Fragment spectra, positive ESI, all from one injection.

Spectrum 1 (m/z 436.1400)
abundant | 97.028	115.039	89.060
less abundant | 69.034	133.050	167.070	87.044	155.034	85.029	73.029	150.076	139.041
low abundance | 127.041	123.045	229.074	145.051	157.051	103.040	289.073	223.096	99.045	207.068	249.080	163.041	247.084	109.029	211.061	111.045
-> Fragments with one fitting formula: 123.045 C7H7O2+, 115.039 C5H7O3+, 109.029 C6H5O2+, 103.040 C4H7O3+, 99.045 C5H7O2+, 89.060 C4H9O2+, 87.044 C4H7O2+, 85.029 C4H5O2+, 73.029 C3H5O2+. Often a marker: 89.060 (polyethylene glycol unit); isomers are possible. Candidate ion formulas, none certain: C24H22NO7+ (score 0.23, explains 100%). Observed at 1.4 min.

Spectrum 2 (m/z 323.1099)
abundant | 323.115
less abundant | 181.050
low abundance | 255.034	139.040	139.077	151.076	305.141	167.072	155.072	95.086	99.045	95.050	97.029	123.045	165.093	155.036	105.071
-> Fragments with one fitting formula: 123.045 C7H7O2+, 99.045 C5H7O2+, 97.029 C5H5O2+, 95.086 C7H11+. Observed at 1.4 min.

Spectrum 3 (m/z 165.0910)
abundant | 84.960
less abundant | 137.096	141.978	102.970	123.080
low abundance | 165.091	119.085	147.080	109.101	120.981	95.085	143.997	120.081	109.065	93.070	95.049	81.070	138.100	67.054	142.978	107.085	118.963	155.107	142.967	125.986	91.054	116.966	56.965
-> Composition C10H13O2+; not identified further. Much of the strong signal is not assigned to this ion. Observed at 1.4 min.

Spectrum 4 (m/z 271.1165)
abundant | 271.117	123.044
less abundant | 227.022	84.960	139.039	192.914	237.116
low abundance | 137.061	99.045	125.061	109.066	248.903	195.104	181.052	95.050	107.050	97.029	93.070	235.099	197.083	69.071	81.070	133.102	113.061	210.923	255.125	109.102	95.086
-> Fragments with one fitting formula: 133.102 C10H13+, 113.061 C6H9O2+, 109.102 C8H13+, 109.066 C7H9O+, 107.050 C7H7O+, 99.045 C5H7O2+, 97.029 C5H5O2+, 95.086 C7H11+, 95.050 C6H7O+, 93.070 C7H9+, 81.070 C6H9+, 69.071 C5H9+. Observed at 1.4 min.

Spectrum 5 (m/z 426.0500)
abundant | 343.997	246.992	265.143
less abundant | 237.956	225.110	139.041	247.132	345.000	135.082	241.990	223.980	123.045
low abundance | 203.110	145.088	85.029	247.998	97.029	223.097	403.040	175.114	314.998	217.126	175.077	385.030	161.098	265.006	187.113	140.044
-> Fragments with one fitting formula: 123.045 C7H7O2+, 97.029 C5H5O2+, 85.029 C4H5O2+. Observed at 1.4 min.

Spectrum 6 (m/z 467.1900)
abundant | 467.189 [C21H32NaO10+ precursor]
low abundance | 139.039 [C7H7O3+]	267.123 [C14H19O5+]	223.098 [C12H15O4+]	123.045	287.128	305.138	267.089	449.185	223.226	160.077	85.028 [C4H5O2+]	149.151	89.878	54.041
-> Ion formula probably C21H32NaO10+. This scan alone may not settle the call. Confidence 0.71. Observed at 1.3 min.

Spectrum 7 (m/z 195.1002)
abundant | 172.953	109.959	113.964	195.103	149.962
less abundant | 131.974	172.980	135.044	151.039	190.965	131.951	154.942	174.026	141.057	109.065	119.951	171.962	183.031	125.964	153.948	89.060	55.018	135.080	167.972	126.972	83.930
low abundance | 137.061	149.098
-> Composition C11H15O3+; not identified further. This scan alone may not settle the call. Much of the strong signal is not assigned to this ion. Observed at 1.3 min.

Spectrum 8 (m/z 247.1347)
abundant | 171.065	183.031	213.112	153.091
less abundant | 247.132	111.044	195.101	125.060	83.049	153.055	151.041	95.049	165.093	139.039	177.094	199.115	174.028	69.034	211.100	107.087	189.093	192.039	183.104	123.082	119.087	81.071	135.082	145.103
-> Ion formula probably C15H19O3+. Observed at 1.4 min.

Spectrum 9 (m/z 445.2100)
abundant | 265.143 [C15H21O4+]
less abundant | 247.136	135.082	203.110	139.040	266.150
low abundance | 175.077	123.045 [C7H7O2+]	181.051 [C9H9O4+]	157.102 [C12H13+]	229.125	439.527	287.047	344.002	201.131	174.150	91.058	161.098	187.113	193.087 [C11H13O3+]
-> [M+H]+ of C21H32O10; a weak lead is dihydrophaseic acid 4-O-glucoside, CC(C=CC1(O)C2(C)COC1(C)CC(OC1OC(CO)C(O)C(O)C1O)C2)=CC(=O)O or something close to it. This scan alone may not settle the call. Confidence 0.54. Observed at 1.4 min.
Candidates for C21H32O10 [M+H]+, with the chance of each: dihydrophaseic acid 4-O-glucoside, CC(C=CC1(O)C2(C)COC1(C)CC(OC1OC(CO)C(O)C(O)C1O)C2)=CC(=O)O 0.54; not listed 0.46

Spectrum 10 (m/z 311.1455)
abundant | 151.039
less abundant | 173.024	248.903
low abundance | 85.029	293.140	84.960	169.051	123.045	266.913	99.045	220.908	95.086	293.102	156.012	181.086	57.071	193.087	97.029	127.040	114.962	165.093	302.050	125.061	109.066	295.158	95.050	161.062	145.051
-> Fragments with one fitting formula: 125.061 C7H9O2+, 109.066 C7H9O+, 99.045 C5H7O2+, 95.086 C7H11+, 85.029 C4H5O2+, 57.071 C4H9+. Observed at 1.4 min.

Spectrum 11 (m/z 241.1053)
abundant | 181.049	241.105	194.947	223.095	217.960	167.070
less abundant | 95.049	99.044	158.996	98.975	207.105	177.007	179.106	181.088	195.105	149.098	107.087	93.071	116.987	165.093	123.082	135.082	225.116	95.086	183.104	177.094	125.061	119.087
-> Mass differences fit H2O to 223.095. Fragments with one fitting formula: 95.086 C7H11+. Observed at 1.4 min.

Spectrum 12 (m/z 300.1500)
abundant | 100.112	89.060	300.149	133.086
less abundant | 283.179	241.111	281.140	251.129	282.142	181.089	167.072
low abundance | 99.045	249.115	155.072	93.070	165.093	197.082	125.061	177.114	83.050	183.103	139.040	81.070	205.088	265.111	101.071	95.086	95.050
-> Fragments with one fitting formula: 125.061 C7H9O2+, 101.071 C4H9N2O+, 100.112 C6H14N+, 99.045 C5H7O2+, 95.086 C7H11+, 95.050 C6H7O+, 93.070 C7H9+, 89.060 C4H9O2+, 83.050 C5H7O+, 81.070 C6H9+. Often a marker: 89.060 (polyethylene glycol unit); isomers are possible. Observed at 1.4 min.

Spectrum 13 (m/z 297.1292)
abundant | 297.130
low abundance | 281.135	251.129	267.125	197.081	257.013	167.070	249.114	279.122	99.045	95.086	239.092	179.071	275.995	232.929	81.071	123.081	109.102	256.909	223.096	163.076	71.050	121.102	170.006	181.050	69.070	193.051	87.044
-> Fragments with one fitting formula: 121.102 C9H13+, 109.102 C8H13+, 95.086 C7H11+, 87.044 C4H7O2+, 81.071 C6H9+, 69.070 C5H9+. Observed at 1.4 min.

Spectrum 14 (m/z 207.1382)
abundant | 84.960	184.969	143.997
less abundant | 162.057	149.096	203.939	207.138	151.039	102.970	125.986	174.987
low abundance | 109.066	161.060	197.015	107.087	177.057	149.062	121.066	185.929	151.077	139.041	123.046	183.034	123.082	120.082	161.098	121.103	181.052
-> Ion formula probably C13H19O2+. Much of the strong signal is not assigned to this ion. Observed at 1.4 min.

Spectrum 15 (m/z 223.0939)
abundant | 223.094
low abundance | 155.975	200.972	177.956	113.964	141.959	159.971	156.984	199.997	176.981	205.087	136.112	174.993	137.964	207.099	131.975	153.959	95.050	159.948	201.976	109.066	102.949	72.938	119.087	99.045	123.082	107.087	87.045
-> Composition C10H16NaO4+; not identified further. Another ion of the same compound would help confirm this. Observed at 1.4 min.

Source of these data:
Organism or sample type: Homo sapiens
Acquired on: Q Exactive
Study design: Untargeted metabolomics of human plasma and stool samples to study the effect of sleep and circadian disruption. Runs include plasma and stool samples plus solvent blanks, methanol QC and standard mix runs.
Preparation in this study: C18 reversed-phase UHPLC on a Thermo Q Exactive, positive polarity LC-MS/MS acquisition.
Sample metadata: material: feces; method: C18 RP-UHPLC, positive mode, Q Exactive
Dataset: ONR HumanStudy
